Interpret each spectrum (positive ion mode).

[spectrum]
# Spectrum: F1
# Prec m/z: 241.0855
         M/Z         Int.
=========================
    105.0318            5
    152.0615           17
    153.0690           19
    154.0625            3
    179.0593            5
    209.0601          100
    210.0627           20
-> Likely Methyl 2-benzoylbenzoate, COC(=O)c1ccccc1C(=O)c1ccccc1 (C15H12O3, [M+H]+). Likely class: Benzene and substituted derivatives. tR 3.6 min.
Ranked candidates for C15H12O3 [M+H]+: Methyl 2-benzoylbenzoate, COC(=O)c1ccccc1C(=O)c1ccccc1, p=0.76 | none of these, p=0.24
Peak formulas, by exact mass: 105.0318 C7H5O+ benzoyl | 152.0615 C12H8+• | 153.0690 C12H9+ | 209.0601 C14H9O2+

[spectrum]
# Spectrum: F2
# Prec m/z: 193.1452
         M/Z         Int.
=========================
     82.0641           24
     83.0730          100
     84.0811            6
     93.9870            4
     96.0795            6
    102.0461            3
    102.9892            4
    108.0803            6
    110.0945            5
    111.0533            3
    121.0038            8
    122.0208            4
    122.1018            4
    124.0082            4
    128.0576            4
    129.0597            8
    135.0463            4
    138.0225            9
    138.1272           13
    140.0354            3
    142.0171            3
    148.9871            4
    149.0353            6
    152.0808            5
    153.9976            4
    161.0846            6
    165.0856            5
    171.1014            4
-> Ion C10H17N4+, likely [M+H]+ of C10H16N4; structure open. A better scan would help confirm this. tR 3.5 min.
Peak formulas, by exact mass: 82.0641 C5H8N+ | 84.0811 C5H10N+ | 96.0795 C6H10N+ | 108.0803 C7H10N+ | 138.1272 C9H16N+

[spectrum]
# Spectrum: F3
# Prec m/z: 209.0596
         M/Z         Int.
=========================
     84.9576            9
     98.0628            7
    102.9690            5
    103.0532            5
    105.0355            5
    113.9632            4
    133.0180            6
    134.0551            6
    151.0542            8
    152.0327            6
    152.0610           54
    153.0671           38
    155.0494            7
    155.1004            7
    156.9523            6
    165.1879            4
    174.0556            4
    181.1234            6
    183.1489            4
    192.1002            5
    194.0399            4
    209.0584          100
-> Ion C14H9O2+, likely [M+H]+ of C14H8O2; structure open. tR 3.6 min.

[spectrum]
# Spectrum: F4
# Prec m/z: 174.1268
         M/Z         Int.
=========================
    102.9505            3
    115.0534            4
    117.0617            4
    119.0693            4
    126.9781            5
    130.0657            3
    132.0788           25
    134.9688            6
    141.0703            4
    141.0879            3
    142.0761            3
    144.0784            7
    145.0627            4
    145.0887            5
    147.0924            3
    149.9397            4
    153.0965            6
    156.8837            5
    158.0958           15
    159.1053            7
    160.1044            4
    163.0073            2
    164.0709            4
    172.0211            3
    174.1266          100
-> Ion C12H16N+, likely [M+H]+ of C12H15N; structure open. tR 3.7 min.

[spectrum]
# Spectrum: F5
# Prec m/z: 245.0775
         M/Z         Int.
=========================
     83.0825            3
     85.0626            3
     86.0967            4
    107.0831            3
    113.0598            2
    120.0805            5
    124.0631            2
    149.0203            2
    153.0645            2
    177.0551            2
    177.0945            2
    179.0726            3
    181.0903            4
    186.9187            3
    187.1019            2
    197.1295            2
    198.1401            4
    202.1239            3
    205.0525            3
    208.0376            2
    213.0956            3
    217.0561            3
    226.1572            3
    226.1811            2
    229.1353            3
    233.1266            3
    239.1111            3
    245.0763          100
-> Low-mass fragments fit 113.0598 C6H9O2+, 86.0967 C5H12N+. Commonly read as 86.0967 (leucine or isoleucine immonium), though other structures fit. No confident formula. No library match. tR 3.5 min.

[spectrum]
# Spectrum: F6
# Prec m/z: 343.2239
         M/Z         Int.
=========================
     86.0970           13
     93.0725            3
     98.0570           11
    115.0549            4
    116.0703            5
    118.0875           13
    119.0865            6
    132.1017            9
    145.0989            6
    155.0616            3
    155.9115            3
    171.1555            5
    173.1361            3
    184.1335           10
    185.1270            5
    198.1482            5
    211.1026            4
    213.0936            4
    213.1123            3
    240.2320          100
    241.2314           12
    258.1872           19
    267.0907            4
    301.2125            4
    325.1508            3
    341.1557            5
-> Ion C17H31N2O5+, likely [M+H]+ of C17H30N2O5; structure open. Likely class: Carboxylic acids and derivatives. A better scan would help confirm this. tR 3.5 min.
Peak formulas, by exact mass: 86.0970 C5H12N+ | 116.0703 C5H10NO2+ | 132.1017 C6H14NO2+ | 184.1335 C10H18NO2+ | 185.1270 C9H17N2O2+ | 198.1482 C11H20NO2+ | 240.2320 C15H30NO+

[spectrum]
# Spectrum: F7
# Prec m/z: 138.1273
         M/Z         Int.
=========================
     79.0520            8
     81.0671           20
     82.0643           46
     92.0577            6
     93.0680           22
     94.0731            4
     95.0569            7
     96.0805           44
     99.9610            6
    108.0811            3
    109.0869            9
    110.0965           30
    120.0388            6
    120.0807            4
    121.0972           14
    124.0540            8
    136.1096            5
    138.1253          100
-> Losses from the precursor: C2H4 to 110.0965, C3H6 to 96.0805, C2H7N to 93.0680, C4H8 to 82.0643. Tentative formulas, best first: C9H16N+ (score 0.87, explains 41%). The first would be C9H15N as [M+H]+. Assuming C9H16N+: assigned ions: 110.0965 C7H12N+, 108.0811 C7H10N+, 96.0805 C6H10N+, 82.0643 C5H8N+. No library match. tR 3.5 min.

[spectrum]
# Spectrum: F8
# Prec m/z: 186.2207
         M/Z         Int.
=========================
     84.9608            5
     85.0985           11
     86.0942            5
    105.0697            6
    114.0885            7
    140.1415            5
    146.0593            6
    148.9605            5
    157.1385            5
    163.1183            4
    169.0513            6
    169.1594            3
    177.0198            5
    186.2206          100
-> Ion formula probably C12H28N+. A better scan would help confirm this. tR 3.4 min.

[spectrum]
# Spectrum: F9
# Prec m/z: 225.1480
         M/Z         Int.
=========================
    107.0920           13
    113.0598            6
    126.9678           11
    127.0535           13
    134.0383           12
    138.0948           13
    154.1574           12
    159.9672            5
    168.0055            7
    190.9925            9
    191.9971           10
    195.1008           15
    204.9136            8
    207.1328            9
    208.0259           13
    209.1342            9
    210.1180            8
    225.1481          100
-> Ion formula probably C13H21O3+. tR 3.4 min.

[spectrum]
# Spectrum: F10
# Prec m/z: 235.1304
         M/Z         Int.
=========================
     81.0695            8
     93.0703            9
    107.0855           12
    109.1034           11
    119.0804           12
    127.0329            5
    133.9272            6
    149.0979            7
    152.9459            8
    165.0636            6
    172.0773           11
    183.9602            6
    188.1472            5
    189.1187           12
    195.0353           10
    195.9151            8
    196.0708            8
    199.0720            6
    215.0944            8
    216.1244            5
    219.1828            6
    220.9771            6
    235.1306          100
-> Composition C12H20NaO3+; not identified further. Another ion of the same compound would help confirm this. tR 3.7 min.

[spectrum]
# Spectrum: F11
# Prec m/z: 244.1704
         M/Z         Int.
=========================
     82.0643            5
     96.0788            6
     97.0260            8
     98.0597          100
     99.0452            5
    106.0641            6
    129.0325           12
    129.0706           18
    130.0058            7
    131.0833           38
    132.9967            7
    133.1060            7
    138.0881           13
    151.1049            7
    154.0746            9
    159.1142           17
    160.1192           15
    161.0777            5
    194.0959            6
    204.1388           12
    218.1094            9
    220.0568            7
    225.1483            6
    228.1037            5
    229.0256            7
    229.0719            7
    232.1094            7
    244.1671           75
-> Ion C16H22NO+, likely [M+H]+ of C16H21NO; structure open. tR 3.8 min.
Ranked candidates for C16H21NO [M+H]+: 1-(dimethylamino)-5-(4-methylphenyl)hepta-1,6-dien-3-one, C=CC(CC(=O)C=CN(C)C)c1ccc(C)cc1, p=0.14 | CC(C)c1ccc(C=CC(=O)C=CN(C)C)cc1, p=0.05 | none of these, p=0.81
Peak formulas, by exact mass: 82.0643 C5H8N+ | 98.0597 C5H8NO+ | 106.0641 C7H8N+ | 129.0325 C9H5O+ | 204.1388 C13H18NO+ | 244.1671 C16H22NO+ precursor

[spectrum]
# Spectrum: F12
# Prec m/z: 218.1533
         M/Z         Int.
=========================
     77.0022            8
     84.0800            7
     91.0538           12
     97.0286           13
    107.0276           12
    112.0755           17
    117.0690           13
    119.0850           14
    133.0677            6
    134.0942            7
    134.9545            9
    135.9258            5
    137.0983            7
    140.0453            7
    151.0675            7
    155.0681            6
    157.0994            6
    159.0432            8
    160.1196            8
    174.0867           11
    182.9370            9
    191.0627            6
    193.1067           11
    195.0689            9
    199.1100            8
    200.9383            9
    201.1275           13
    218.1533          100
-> Ion C14H20NO+, likely [M+H]+ of C14H19NO; structure open. tR 3.5 min.

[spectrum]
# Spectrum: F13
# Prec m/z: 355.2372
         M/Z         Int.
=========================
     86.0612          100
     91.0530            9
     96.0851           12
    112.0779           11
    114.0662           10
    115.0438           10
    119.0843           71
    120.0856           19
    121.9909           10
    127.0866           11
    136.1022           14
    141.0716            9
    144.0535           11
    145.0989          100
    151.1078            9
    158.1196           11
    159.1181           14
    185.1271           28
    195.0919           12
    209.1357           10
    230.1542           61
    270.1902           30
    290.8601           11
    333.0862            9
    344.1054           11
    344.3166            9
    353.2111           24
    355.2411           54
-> Low-mass fragments fit 127.0866 C6H11N2O+. No confident formula. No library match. tR 3.6 min.

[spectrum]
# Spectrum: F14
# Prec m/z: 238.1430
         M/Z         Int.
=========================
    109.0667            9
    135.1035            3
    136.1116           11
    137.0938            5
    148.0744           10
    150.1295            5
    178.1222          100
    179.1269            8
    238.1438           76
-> Ion C13H20NO3+, likely [M+H]+ of C13H19NO3; structure open. tR 3.4 min.
Peak formulas, by exact mass: 136.1116 C9H14N+ | 148.0744 C9H10NO+ | 178.1222 C11H16NO+ | 238.1438 C13H20NO3+ precursor

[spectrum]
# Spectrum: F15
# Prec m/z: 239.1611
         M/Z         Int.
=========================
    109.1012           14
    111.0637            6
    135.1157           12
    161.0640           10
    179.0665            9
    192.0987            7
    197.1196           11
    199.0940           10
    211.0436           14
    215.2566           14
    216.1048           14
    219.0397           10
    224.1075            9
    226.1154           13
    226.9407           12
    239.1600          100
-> Ion formula probably C12H24NaO3+. Another ion of the same compound would help confirm this. tR 3.8 min.

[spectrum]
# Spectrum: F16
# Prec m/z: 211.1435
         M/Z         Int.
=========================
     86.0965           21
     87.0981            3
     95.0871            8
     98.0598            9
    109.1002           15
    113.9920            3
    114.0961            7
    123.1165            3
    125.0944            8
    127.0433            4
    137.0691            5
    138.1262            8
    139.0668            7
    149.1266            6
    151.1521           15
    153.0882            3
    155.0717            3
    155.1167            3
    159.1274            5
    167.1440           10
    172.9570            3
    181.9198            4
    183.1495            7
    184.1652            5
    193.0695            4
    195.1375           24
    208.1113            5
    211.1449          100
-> Low-mass fragments fit 123.1165 C9H15+, 109.1002 C8H13+, 86.0965 C5H12N+. Commonly read as 86.0965 (leucine or isoleucine immonium), though other structures fit. No confident formula. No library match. tR 3.7 min.

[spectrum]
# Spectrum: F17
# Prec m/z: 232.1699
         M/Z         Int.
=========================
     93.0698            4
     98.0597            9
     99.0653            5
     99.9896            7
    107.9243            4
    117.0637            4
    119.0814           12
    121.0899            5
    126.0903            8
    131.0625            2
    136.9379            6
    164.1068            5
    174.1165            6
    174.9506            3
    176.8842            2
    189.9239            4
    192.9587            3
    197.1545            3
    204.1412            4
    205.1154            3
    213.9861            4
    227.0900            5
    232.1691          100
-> Composition C15H22NO+; not identified further. A better scan would help confirm this. tR 3.7 min.

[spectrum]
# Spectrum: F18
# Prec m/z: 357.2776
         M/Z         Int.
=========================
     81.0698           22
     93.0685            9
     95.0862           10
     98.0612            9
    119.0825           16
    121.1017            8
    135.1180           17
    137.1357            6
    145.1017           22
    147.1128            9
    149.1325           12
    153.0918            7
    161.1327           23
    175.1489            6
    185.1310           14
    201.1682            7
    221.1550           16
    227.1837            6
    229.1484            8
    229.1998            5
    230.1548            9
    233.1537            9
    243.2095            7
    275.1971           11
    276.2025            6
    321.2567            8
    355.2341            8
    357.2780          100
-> Ion formula probably C24H37O2+. tR 3.7 min.

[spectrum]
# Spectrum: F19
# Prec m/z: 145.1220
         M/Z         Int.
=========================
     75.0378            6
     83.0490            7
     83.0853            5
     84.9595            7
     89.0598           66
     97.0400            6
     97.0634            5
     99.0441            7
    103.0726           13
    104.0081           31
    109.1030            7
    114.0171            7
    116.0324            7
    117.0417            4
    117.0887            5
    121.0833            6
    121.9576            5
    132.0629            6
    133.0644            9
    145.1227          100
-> Ion C8H17O2+, likely [M+H]+ of C8H16O2; structure open. tR 3.5 min.

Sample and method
Organism listed for the study: Homo sapiens
Instrument: maXis
Sample metadata: extract: SPE, 100% methanol elution; strain: Shigella sp. D9; method: C18 reverse phase, positive ESI, maXis Impact HD; setting: aerobic; material: culture supernatant; medium: reinforced clostridial medium
Data set: HMP cultures full set
